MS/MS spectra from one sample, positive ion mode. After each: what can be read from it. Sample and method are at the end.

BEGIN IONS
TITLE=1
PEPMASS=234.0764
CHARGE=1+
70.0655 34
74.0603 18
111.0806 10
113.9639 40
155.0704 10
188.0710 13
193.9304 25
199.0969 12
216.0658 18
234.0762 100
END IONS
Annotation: Ion formula C12H12NO4+; adduct and structure open. A better scan would help confirm this. RT = 95 s

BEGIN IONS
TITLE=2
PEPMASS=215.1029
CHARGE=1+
82.0653 14 C5H8N+
96.0808 28 C6H10N+
115.0504 57 C4H7N2O2+ from *N1C(=O)CN(C)C1=O
127.0504 20 C5H7N2O2+ from *CN1C(=O)CN(C)C1=O
140.0709 33 C7H10NO2+
153.0661 16 C7H9N2O2+
153.1024 100 C8H13N2O+
169.0973 52 C8H13N2O2+
181.0861 26
197.0925 83 C9H13N2O3+
END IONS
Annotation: [M+H]+ of C9H14N2O4, probably 5-(3-methyl-2,5-dioxoimidazolidin-1-yl)pentanoic acid, CN1CC(=O)N(CCCCC(=O)O)C1=O. RT = 96 s.
Candidates for C9H14N2O4 [M+H]+, with the chance of each: 5-(3-methyl-2,5-dioxoimidazolidin-1-yl)pentanoic acid, CN1CC(=O)N(CCCCC(=O)O)C1=O, p=0.71; other, p=0.29

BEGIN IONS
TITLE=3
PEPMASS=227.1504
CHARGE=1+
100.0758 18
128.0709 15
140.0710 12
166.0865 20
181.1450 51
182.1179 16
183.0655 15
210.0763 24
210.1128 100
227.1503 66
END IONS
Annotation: Tentative composition C10H19N4O2+. This spectrum alone may not be enough to confirm it. RT = 103 s

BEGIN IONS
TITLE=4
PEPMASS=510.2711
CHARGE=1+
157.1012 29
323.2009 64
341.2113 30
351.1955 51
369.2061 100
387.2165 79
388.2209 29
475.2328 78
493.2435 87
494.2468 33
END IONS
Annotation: Fragments with one fitting formula: 157.1012 C12H13+. RT = 165 s

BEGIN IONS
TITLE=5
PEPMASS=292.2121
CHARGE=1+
95.0856 42 C7H11+
99.0441 59 C5H7O2+
107.0857 61 C8H11+
109.1014 44 C8H13+
123.0804 53 C8H11O+
127.1120 43 C8H15O+
137.0460 100
153.0910 53 C9H13O2+
239.1642 44 C14H23O3+
278.1136 41
END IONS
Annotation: Tentative composition C14H30NO5+. Another ion of the same compound would help confirm this. RT = 170 s

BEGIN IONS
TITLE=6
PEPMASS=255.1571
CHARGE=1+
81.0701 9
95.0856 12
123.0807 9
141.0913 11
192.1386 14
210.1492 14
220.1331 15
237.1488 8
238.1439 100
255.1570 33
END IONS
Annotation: Not annotated. RT = 172 s

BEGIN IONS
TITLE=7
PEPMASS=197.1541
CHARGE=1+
81.0337 100 C5H5O+
91.0543 28 C7H7+
93.0700 33 C7H9+
95.0855 28 C7H11+
107.0856 51 C8H11+
119.0857 35 C9H11+
133.1014 43 C10H13+
135.1170 40 C10H15+
152.1072 99
179.1069 77
END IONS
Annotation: Tentative composition C12H21O2+. RT = 172 s

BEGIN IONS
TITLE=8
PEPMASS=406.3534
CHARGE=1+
57.0704 37 C4H9+
74.0604 46 C3H8NO+
95.0856 45 C7H11+
107.0858 44 C8H11+
109.1015 42 C8H13+
334.3105 48 C22H40NO+
352.3219 53 C22H42NO2+
370.3314 56 C22H44NO3+
388.3433 63 C22H46NO4+
406.3525 100 precursor
END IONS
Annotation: Tentative composition C22H48NO5+. RT = 204 s

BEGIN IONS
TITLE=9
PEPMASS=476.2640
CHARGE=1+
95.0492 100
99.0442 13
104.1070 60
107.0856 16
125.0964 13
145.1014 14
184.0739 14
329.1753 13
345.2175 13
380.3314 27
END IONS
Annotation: Ranked ion formulas (unconfirmed): C26H38NO7+, score 0.61. If C26H38NO7+: main product ions: 329.1753 C20H25O4+, 145.1014 C11H13+, 125.0964 C8H13O+, 107.0856 C8H11+, 99.0442 C5H7O2+, 95.0492 C6H7O+. RT = 224 s

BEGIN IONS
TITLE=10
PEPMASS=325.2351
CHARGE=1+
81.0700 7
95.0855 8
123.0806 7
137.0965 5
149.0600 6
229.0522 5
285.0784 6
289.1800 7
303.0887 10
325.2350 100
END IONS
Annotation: Fragments with one fitting formula: 123.0806 C8H11O+, 95.0855 C7H11+, 81.0700 C6H9+. RT = 241 s

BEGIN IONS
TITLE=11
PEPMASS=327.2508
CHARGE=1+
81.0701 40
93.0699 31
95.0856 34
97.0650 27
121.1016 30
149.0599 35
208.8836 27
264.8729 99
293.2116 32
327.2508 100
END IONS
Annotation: Fragments with one fitting formula: 121.1016 C9H13+, 97.0650 C6H9O+, 95.0856 C7H11+, 93.0699 C7H9+, 81.0701 C6H9+. RT = 247 s

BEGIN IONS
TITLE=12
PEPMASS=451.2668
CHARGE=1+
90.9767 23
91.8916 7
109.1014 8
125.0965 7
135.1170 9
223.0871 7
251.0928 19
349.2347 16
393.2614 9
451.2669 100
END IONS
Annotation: Fragments with one fitting formula: 135.1170 C10H15+, 125.0965 C8H13O+, 109.1014 C8H13+. RT = 253 s

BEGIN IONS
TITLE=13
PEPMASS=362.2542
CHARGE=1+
80.9480 13
90.9767 25
95.0855 13 C7H11+
107.0856 11 C8H11+
119.0858 100 C9H11+
242.2112 18 C14H28NO2+
263.2009 37 C17H27O2+
267.1378 16
281.2113 12 C17H29O3+
291.1957 15 C18H27O3+
END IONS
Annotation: Tentative composition C18H36NO6+. RT = 255 s.
Candidates for C18H32O6 [M+NH4]+, with the chance of each: delta14-10-PhytoF, CCC(O)C=CC1OC(C(O)CCCCCCCC(=O)O)CC1O, p=0.18; delta14-9-PhytoF, CCC(O)C=CC(O)C1CC(O)C(CCCCCCCC(=O)O)O1, p=0.13; FA 18:2+4O, CCC(O)C1CC(O)C(C=CC(O)CCCCCCCC(=O)O)O1, p=0.09; delta10-13-PhytoF, CCC1OC(C(O)C=CC(O)CCCCCCCC(=O)O)CC1O, p=0.05; other, p=0.55

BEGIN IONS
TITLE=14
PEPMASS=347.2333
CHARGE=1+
83.0857 11 C6H11+
97.1013 39 C7H13+
107.0857 9 C8H11+
113.0598 25 C6H9O2+
119.0858 8 C9H11+
125.0963 68 C8H13O+
143.1069 15 C8H15O2+
171.1017 41 C9H15O3+
189.1124 100
313.2009 13
END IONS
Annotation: Ion formula C20H31N2O3+; adduct and structure open. A better scan would help confirm this. RT = 264 s

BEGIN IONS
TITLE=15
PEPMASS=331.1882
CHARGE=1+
95.0857 9 C7H11+
97.1013 11 C7H13+
121.0287 10 C7H5O2+
125.0965 17 C8H13O+
149.0600 100 C9H9O2+
150.0635 10
165.0549 59 C9H9O3+
189.1126 12 C9H17O4+
279.1959 19 C17H27O3+
331.1880 65 precursor
END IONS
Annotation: Tentative composition C18H28NaO4+. Another ion of the same compound would help confirm this. RT = 266 s

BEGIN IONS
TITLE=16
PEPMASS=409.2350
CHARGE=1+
69.0702 36 C5H9+
79.0545 35 C6H7+
83.0858 32 C6H11+
89.0596 52
99.0440 45 C5H7O2+
111.1168 42 C8H15+
122.8923 33
195.1236 39 C8H19O5+
370.0951 39
409.2349 100 precursor
END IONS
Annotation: Likely formula C21H38O5 ([M+K]+, ion C21H38KO5+). Another ion of the same compound would help confirm this. RT = 266 s

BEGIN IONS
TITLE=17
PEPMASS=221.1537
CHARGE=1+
58.0656 95
90.9766 24
91.0543 33 C7H7+
93.0700 59 C7H9+
107.0857 31 C8H11+
111.9684 24
119.0494 98 C8H7O+
139.9635 28
163.0390 24
178.1229 100
END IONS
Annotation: Ion formula C14H21O2+; adduct and structure open. RT = 274 s

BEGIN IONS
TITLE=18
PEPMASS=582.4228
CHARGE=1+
84.0809 93 C5H10N+
86.0965 100 C5H12N+
141.1025 19 C7H13N2O+
197.1651 25 C11H21N2O+
199.1808 47 C11H23N2O+
208.1335 12 C12H18NO2+
225.1599 41 C12H21N2O2+
227.1757 52 C12H23N2O2+
338.2435 26 C18H32N3O3+
340.2594 14 C18H34N3O3+
END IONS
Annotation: Likely formula C30H55N5O6 ([M+H]+, ion C30H56N5O6+). Likely class: Carboxylic acids and derivatives. RT = 285 s

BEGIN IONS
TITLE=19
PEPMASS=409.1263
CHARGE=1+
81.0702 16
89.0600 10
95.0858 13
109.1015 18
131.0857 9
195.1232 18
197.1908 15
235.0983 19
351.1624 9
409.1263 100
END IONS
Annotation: Tentative composition C21H22NaO7+. RT = 294 s

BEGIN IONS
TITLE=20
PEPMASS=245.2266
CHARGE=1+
81.0701 25 C6H9+
93.0701 20 C7H9+
95.0856 32 C7H11+
109.1014 19 C8H13+
121.1013 27 C9H13+
124.0873 100
147.1171 25 C11H15+
161.1325 21 C12H17+
169.0863 27
245.2266 71 precursor
END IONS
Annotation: Ion formula C18H29+; adduct and structure open. RT = 301 s

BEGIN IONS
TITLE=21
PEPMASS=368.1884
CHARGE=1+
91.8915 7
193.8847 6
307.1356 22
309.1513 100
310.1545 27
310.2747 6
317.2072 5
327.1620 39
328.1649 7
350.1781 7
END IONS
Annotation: Ranked ion formulas (unconfirmed): C19H30NO4S+, score 0.72. Top candidate: [M+H]+ of C19H29NO4S. If C19H30NO4S+: assigned ions: 350.1781 C19H28NO3S+, 327.1620 C17H27O4S+, 309.1513 C17H25O3S+, 307.1356 C17H23O3S+. RT = 322 s

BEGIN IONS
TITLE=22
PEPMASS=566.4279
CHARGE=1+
86.0965 100 C5H12N+
199.1809 73 C11H23N2O+
200.1844 8
227.1755 94 C12H23N2O2+
228.1791 12
267.2431 10 C16H31N2O+
295.2382 13 C17H31N2O2+
340.2596 42 C18H34N3O3+
341.2629 7
453.3435 9 C24H45N4O4+
END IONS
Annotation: Tentatively Viscumamide, CCC(C)C1NC(=O)C(CC(C)C)NC(=O)C(C(C)CC)NC(=O)C(CC(C)C)NC(=O)C(CC(C)C)NC1=O or a related isomer (C30H55N5O5, [M+H]+). Likely class: Carboxylic acids and derivatives. RT = 328 s.
Candidates for C30H55N5O5 [M+H]+, with the chance of each: CC(C)CC1NC(=O)C(CC(C)C)NC(=O)C(CC(C)C)NC(=O)C(CC(C)C)NC(=O)C(CC(C)C)NC1=O, p=0.19; Viscumamide, CCC(C)C1NC(=O)C(CC(C)C)NC(=O)C(C(C)CC)NC(=O)C(CC(C)C)NC(=O)C(CC(C)C)NC1=O, p=0.13; Clavatustide C, CCC(C)C1NC(=O)C(CC(C)C)NC(=O)C(CC(C)C)NC(=O)C(CC(C)C)NC(=O)C(C(C)CC)NC1=O, p=0.07; Cyclo-(L-Ile-Leu-Leu-Leu-Leu), CCC(C)C1NC(=O)C(CC(C)C)NC(=O)C(CC(C)C)NC(=O)C(CC(C)C)NC(=O)C(CC(C)C)NC1=O, p=0.07; other, p=0.54

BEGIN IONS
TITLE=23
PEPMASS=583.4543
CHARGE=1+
86.0965 95 C5H12N+
199.1809 71 C11H23N2O+
200.1844 9
227.1755 100 C12H23N2O2+
228.1790 14
267.2430 10 C16H31N2O+
295.2381 13 C17H31N2O2+
340.2596 42 C18H34N3O3+
341.2630 9
453.3436 18 C24H45N4O4+
END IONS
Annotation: Tentative composition C30H59N6O5+. RT = 328 s.
Candidates, with the chance of each: Viscumamide, CCC(C)C1NC(=O)C(CC(C)C)NC(=O)C(C(C)CC)NC(=O)C(CC(C)C)NC(=O)C(CC(C)C)NC1=O as [M+NH4]+, p=0.12; CC(C)CC(N)C(=O)NC(CC(C)C)C(=O)NC(CC(C)C)C(=O)NC(CC(C)C)C(=O)NC(CC(C)C)C(N)=O as [M+H]+ (in silico), p=0.06; Clavatustide C, CCC(C)C1NC(=O)C(CC(C)C)NC(=O)C(CC(C)C)NC(=O)C(CC(C)C)NC(=O)C(C(C)CC)NC1=O as [M+NH4]+, p=0.06; other, p=0.76

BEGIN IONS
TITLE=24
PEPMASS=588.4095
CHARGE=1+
71.0860 7 C5H11+
87.0443 7 C4H7O2+
89.0598 14
121.0650 4 C8H9O+
133.0863 7
177.1126 5
334.2466 5 C17H33N3NaO2+
447.3310 8 C23H44N4NaO3+
560.4152 6 C29H55N5NaO4+
588.4099 100 precursor
END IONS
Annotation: Tentative composition C30H55N5NaO5+. Another ion of the same compound would help confirm this. RT = 328 s

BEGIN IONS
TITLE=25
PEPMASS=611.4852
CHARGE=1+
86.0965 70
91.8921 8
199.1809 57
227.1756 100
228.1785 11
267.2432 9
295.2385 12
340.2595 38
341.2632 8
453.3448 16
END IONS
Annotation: Fragments with one fitting formula: 86.0965 C5H12N+. Often a marker: 86.0965 (leucine or isoleucine immonium); isomers are possible. RT = 328 s

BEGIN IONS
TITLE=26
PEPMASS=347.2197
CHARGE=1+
57.0703 9 C4H9+
64.9778 11
81.0701 14 C6H9+
90.9767 26
91.8912 13
95.0856 20 C7H11+
109.1013 10 C8H13+
125.0211 14 C4H6NaO3+
241.2159 13 C15H29O2+
347.2196 100 precursor
END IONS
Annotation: Tentative composition C19H32NaO4+. Another ion of the same compound would help confirm this. RT = 354 s

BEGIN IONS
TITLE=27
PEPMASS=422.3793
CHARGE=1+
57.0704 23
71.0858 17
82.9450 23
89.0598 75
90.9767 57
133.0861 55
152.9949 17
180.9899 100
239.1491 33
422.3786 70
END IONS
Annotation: Fragments with one fitting formula: 133.0861 C6H13O3+, 89.0598 C4H9O2+, 71.0858 C5H11+, 57.0704 C4H9+. Often a marker: 133.0861 (polyethylene glycol unit), 89.0598 (polyethylene glycol unit); isomers are possible. RT = 378 s

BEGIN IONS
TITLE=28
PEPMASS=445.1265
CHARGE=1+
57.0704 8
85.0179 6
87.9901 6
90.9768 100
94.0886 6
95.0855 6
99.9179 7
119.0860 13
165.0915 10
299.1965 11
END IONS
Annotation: Fragments with one fitting formula: 165.0915 C10H13O2+, 119.0860 C9H11+, 95.0855 C7H11+, 57.0704 C4H9+. RT = 395 s

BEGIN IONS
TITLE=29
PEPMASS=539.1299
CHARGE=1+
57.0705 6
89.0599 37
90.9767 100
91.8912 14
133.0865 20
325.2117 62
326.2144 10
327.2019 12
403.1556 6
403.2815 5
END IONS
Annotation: Fragments with one fitting formula: 133.0865 C6H13O3+, 89.0599 C4H9O2+, 57.0705 C4H9+. Often a marker: 133.0865 (polyethylene glycol unit), 89.0599 (polyethylene glycol unit); isomers are possible. RT = 402 s

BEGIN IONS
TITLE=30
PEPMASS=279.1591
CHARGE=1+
57.0704 11 C4H9+
71.0858 6 C5H11+
91.8908 11
95.0857 7 C7H11+
123.0809 6 C8H11O+
149.0236 100 C8H5O3+
166.0610 6
182.0565 6
199.1666 6
222.9976 6
END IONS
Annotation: Likely formula C16H22O4 ([M+H]+, ion C16H23O4+). Likely class: Benzene and substituted derivatives. RT = 451 s.
Candidates for C16H22O4 [M+H]+, with the chance of each: Dibutyl phthalate, CCCCOC(=O)c1ccccc1C(=O)OCCCC, p=0.30; Diisobutyl phthalate, CC(C)COC(=O)c1ccccc1C(=O)OCC(C)C, p=0.09; MEHP, CCCCC(CC)COC(=O)c1ccccc1C(=O)O, p=0.07; Octyl hydrogen phthalate, CCCCCCCCOC(=O)c1ccccc1C(=O)O, p=0.07; other, p=0.47

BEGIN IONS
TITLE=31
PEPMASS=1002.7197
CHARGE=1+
81.0701 9 C6H9+
111.1170 10 C8H15+
123.1171 13 C9H15+
147.1174 15 C11H15+
173.1327 94 C13H17+
174.1363 9
175.1484 44 C13H19+
255.2106 13 C19H27+
257.2264 100 C19H29+
258.2302 17
END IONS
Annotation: Tentative composition C65H96NO7+. RT = 465 s

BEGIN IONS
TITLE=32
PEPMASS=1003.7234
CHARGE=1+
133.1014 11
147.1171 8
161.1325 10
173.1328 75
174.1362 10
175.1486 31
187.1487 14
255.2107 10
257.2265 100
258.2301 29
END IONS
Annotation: Fragments with one fitting formula: 173.1328 C13H17+, 161.1325 C12H17+, 147.1171 C11H15+, 133.1014 C10H13+. RT = 486 s

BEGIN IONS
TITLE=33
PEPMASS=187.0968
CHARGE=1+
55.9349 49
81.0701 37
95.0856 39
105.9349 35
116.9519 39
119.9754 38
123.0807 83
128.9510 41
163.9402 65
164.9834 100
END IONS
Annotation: Likely formula C9H14O4 ([M+H]+, ion C9H15O4+). Much of the strong signal is not assigned to this ion. RT = 583 s

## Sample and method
Organism or sample type: Homo sapiens
Mass spectrometer: Q Exactive
Study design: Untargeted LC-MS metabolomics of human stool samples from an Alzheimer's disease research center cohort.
Material: stool
Title: U19 Stanford ADRC Samples
Tags: metabolomics, stool samples
MassIVE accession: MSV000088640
